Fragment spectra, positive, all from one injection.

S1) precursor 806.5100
picco 219.1625 int. 1
picco 241.1382 int. 8
picco 370.1916 int. 53 = C24H24N3O+
picco 588.3809 int. 100
picco 589.3389 int. 2
Identity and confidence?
Tentative composition C48H69N3NaO6+. This scan alone may not settle the call. Eluted at 869 s.
Candidates for C48H69N3O6 [M+Na]+, with the chance of each: Irganox 3114, CC(C)(C)c1cc(Cn2c(=O)n(Cc3cc(C(C)(C)C)c(O)c(C(C)(C)C)c3)c(=O)n(Cc3cc(C(C)(C)C)c(O)c(C(C)(C)C)c3)c2=O)cc(C(C)(C)C)c1O (28%); other (72%)

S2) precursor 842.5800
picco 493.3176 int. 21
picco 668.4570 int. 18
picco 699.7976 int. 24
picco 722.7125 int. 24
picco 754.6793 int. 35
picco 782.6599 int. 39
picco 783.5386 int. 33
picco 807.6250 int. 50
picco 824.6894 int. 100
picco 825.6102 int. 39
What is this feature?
Tentative composition C50H76N5O6+. Another ion of the same compound would help confirm this. Eluted at 877 s.

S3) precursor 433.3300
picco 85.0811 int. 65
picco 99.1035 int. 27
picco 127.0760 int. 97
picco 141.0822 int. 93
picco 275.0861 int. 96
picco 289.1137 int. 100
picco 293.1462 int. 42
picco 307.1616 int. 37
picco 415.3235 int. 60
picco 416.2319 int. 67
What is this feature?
Tentative composition C27H45O4+. This scan alone may not settle the call. Much of the strong signal is not assigned to this ion. Eluted at 862 s.

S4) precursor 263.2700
picco 104.9921 int. 10
picco 123.0802 int. 2
picco 132.1383 int. 100 = C7H18NO+ loss of C7H17NO
picco 146.1539 int. 2
picco 151.0754 int. 2
picco 203.1072 int. 2
picco 217.1584 int. 2
picco 245.1173 int. 3
picco 245.1534 int. 5
picco 245.2269 int. 2
Best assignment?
Tentative composition C14H35N2O2+. Eluted at 858 s.

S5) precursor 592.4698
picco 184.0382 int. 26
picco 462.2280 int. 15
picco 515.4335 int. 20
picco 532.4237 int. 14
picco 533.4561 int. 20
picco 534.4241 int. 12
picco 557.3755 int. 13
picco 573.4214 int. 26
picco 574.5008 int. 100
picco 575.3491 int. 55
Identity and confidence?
Ion formula C32H67NO6P+; adduct and structure open. This scan alone may not settle the call. Eluted at 874 s.

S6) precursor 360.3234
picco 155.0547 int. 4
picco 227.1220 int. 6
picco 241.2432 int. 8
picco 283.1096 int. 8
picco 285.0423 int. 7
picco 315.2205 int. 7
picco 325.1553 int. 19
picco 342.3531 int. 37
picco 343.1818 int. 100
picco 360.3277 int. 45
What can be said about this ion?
Ion formula C22H43NNaO+; adduct and structure open. Another ion of the same compound would help confirm this. Much of the strong signal is not assigned to this ion. Eluted at 839 s.

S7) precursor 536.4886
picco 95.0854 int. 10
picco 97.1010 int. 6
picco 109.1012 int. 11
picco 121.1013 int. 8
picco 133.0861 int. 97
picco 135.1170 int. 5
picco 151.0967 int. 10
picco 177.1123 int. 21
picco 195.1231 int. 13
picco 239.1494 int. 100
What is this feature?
Low-mass fragments fit 151.0967 C6H15O4+, 135.1170 C10H15+, 133.0861 C6H13O3+, 121.1013 C9H13+, 109.1012 C8H13+, 97.1010 C7H13+, 95.0854 C7H11+. Possible markers: 133.0861 (polyethylene glycol unit). Eluted at 850 s.

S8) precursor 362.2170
picco 99.1176 int. 17 = C7H15+
picco 101.1413 int. 11
picco 113.0946 int. 8
picco 132.1219 int. 8
picco 141.1457 int. 7
picco 157.1954 int. 12 = C11H25+
picco 301.9470 int. 11
picco 327.1985 int. 10
picco 344.3956 int. 36
picco 345.2155 int. 100
Annotation?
Ion formula C17H32NO7+; adduct and structure open. This scan alone may not settle the call. Eluted at 858 s.

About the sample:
Organism or sample type: Homo sapiens
Acquired on: LTQ Velos ETD
Sample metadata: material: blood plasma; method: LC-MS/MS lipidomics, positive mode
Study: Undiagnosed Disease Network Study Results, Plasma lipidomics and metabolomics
